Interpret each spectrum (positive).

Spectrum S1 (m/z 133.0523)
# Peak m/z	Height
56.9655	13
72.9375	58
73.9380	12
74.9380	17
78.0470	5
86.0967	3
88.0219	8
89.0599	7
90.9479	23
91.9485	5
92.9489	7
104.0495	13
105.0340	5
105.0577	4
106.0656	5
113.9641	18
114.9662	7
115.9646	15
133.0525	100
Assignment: Low-mass fragments fit 104.0495 C7H6N+. It comes off at 36 s.

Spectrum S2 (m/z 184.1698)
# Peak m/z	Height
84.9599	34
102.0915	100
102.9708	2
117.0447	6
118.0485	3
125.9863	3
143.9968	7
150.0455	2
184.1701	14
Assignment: C11H22NO+; most likely C11H21NO as [M+H]+. No structure assigned. It comes off at 36 s.
Peak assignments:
184.1701 = C11H22NO+ precursor
102.0915 = C5H12NO+ (loss of C6H10)

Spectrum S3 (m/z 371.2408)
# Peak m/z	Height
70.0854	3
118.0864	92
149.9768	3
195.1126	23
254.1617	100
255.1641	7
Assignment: Low-mass fragments fit 118.0864 C5H12NO2+. It comes off at 25 s.

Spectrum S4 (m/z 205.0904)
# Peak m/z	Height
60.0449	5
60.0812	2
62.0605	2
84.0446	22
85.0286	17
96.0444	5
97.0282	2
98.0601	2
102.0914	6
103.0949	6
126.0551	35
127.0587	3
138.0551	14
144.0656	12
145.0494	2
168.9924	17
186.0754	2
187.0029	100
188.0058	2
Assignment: Ion formula C8H14NO5+; adduct and structure open. What was isolated is the M+1 isotope of that ion. It comes off at 21 s.

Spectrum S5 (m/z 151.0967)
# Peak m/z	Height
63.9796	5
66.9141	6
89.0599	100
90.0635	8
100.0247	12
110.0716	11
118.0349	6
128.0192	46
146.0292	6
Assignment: [M+H]+ of C6H14O4, probably Triethylene glycol, OCCOCCOCCO. Class: Organooxygen compounds. It comes off at 33 s.
Structure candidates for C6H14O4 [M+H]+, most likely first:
Triethylene glycol, OCCOCCOCCO: 0.78
not listed: 0.22
Peak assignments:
89.0599 = C4H9O2+ (loss of C2H6O2)

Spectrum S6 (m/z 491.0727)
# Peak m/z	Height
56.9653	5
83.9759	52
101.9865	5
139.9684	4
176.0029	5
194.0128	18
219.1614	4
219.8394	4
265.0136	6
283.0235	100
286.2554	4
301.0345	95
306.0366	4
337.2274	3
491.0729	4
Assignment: Tentative formulas, best first: C21H21ClNaO10+ 0.17. It comes off at 37 s.

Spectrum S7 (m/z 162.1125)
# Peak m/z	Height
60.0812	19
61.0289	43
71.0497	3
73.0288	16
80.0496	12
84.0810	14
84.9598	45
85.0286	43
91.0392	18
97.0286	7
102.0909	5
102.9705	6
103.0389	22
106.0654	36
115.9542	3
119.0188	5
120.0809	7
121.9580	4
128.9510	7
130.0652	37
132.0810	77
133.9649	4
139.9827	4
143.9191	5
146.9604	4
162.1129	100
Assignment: Best ion formula, uncertain: C7H16NO3+. It comes off at 19 s.

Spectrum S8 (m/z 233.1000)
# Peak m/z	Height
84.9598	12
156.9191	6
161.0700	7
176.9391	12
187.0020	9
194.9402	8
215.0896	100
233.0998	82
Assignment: Mass differences fit H2O to 215.0896. Tentative formulas, best first: C14H17OS+ 0.78. If right, neutral C14H16OS, [M+H]+. It comes off at 27 s.

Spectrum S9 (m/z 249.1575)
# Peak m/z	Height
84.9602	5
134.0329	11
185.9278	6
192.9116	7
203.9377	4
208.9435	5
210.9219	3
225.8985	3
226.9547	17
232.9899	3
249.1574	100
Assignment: Ion formula C12H22N2NaO2+; adduct and structure open. This ion alone may not settle the call. It comes off at 53 s.

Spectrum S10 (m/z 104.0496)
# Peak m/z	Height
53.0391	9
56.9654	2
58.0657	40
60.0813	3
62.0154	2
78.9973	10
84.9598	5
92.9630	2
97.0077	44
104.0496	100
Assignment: Best ion formula, uncertain: C7H6N+. May be an in-source fragment. It comes off at 37 s.

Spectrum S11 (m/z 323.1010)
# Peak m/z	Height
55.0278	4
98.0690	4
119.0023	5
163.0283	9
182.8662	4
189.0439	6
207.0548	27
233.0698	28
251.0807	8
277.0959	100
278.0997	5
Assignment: Reads as metal adduct ion. It comes off at 54 s.

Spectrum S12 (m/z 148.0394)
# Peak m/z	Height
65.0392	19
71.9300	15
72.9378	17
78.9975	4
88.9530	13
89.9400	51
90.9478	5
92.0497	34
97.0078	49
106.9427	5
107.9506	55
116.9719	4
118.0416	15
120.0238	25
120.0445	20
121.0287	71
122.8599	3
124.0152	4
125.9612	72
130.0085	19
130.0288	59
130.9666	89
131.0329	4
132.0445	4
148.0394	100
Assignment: C8H6NO2+; most likely C8H5NO2 as [M+H]+. No structure assigned. It comes off at 35 s.

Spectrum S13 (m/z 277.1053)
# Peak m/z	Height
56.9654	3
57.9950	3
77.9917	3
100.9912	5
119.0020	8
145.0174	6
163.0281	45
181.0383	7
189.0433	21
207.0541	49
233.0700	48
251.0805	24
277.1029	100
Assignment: Likely calcium adduct ion: CaC7H22N2O5Na+. It comes off at 54 s.

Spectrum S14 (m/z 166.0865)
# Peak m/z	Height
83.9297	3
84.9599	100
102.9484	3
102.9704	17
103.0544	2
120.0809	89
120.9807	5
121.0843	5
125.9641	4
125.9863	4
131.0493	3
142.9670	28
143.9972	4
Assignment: Ion formula C9H12NO2+; adduct and structure open. Some main peaks are unassigned, so the spectrum may be mixed. It comes off at 30 s.

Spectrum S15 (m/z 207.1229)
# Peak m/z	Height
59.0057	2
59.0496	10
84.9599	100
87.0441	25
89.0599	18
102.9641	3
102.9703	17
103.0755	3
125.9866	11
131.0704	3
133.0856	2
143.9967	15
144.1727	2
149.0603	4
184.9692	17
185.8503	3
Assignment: C9H19O5+; most likely C9H18O5 as [M+H]+. No structure assigned. Some main peaks are unassigned, so the spectrum may be mixed. It comes off at 57 s.

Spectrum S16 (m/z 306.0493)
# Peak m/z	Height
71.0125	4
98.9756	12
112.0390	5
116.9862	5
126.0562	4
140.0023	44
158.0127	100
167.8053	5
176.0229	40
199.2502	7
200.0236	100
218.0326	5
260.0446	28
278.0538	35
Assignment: Reads as metal adduct ion. It comes off at 19 s.

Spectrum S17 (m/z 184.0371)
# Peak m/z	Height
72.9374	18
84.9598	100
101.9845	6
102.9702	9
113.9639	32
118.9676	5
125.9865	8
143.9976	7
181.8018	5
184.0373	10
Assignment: Reads as inorganic or metal-containing ion. It comes off at 48 s.

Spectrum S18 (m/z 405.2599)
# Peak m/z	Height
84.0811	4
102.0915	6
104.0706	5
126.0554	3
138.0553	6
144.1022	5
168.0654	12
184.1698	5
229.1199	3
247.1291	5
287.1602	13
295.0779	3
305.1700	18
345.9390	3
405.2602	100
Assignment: Low-mass fragments fit 144.1022 C7H14NO2+, 138.0553 C7H8NO2+, 126.0554 C6H8NO2+, 104.0706 C4H10NO2+, 102.0915 C5H12NO+, 84.0811 C5H10N+. It comes off at 21 s.

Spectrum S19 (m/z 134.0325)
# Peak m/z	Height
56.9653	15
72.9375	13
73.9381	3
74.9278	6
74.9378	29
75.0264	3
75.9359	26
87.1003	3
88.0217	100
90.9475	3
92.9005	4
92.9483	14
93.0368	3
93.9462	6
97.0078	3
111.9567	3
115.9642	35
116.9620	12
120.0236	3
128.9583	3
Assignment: Ion formula C4H5N3NaO+; adduct and structure open. This ion alone may not settle the call. Some main peaks are unassigned, so the spectrum may be mixed. It comes off at 24 s.

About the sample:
Instrument: Q Exactive
Run type: standard
Method: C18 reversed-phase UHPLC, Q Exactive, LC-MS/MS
Material: Sigma chemical standard mixture
Study: ONR - Primary - Standards
